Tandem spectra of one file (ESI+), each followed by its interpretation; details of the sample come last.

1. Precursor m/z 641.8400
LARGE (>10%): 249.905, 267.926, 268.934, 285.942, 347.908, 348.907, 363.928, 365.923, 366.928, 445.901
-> Reads as inorganic or metal-containing ion. Estimated probability 0.80. It comes off at 259 s.

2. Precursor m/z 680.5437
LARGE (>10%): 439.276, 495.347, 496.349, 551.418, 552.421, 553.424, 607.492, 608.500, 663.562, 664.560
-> Tentative formulas, best first: C35H74N3O9+ 0.08. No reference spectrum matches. It comes off at 804 s.

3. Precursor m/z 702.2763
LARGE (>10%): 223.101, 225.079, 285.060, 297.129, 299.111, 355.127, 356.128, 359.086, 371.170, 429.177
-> Tentative formulas, best first: C35H44NO14+ 0.17. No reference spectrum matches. It comes off at 769 s.

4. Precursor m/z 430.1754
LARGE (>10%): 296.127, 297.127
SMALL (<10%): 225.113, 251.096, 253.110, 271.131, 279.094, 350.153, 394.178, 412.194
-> Tentative formulas, best first: C25H24N3O4+ 0.08. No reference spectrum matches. It comes off at 577 s.

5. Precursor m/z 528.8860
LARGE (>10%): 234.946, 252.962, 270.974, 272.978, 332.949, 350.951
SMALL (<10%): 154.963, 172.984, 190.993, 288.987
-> Reads as inorganic or metal-containing ion. Estimated probability 0.80. It comes off at 280 s.

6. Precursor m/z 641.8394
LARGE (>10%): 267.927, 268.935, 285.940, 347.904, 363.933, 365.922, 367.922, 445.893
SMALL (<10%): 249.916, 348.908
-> Reads as inorganic or metal-containing ion. Estimated probability 0.80. It comes off at 291 s.

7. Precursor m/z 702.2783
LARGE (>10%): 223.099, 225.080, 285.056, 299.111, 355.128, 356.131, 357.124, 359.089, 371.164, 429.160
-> Tentative formulas, best first: C35H44NO14+ 0.09. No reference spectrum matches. It comes off at 773 s.

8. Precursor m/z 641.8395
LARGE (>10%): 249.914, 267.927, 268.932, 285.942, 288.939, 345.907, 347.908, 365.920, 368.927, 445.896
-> Reads as inorganic or metal-containing ion. Estimated probability 0.80. It comes off at 257 s.

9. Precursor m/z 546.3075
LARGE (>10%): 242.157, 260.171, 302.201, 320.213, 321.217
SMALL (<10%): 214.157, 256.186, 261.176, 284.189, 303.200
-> Tentative formulas, best first: C25H49NNaO8S+ 0.19. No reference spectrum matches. It comes off at 519 s.

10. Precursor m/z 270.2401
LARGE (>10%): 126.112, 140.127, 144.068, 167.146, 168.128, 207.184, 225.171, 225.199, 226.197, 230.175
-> Best ion formula, uncertain: C16H32NO2+. This scan alone may not settle the call. Much of the strong signal is not assigned to this ion. It comes off at 747 s.

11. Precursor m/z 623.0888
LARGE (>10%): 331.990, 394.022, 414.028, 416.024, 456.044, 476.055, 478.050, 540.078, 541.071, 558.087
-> Tentative formulas, best first: C18H29N2O18P2+ 0.10. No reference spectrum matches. It comes off at 82 s.

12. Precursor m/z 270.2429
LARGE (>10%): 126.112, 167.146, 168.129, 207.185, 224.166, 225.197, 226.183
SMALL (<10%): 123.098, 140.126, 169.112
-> Best ion formula, uncertain: C16H32NO2+. This scan alone may not settle the call. Much of the strong signal is not assigned to this ion. It comes off at 810 s.

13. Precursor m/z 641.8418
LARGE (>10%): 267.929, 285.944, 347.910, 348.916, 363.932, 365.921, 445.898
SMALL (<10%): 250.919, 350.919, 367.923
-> Reads as inorganic or metal-containing ion. Estimated probability 0.80. It comes off at 293 s.

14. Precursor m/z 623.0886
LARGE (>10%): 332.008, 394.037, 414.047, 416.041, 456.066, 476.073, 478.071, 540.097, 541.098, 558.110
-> Tentative formulas, best first: C18H29N2O18P2+ 0.08. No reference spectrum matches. It comes off at 905 s.

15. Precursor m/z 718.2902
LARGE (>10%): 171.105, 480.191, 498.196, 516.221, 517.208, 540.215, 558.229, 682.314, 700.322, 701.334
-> Mass differences fit HCl to 682.314. No formula scored well. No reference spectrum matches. It comes off at 150 s.

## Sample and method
Source given for the study: Colostethus panamansis
MS platform: maXis
Study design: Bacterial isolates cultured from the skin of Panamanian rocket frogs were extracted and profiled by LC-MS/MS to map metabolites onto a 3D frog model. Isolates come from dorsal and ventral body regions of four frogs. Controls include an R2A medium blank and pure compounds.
Extract: ethyl acetate
Medium: R2A broth
Setting: dorsal skin
Data set: 3D molecular cartography of the Panamanian rocket frog Colostethus panamansis (Dendrobatidae)
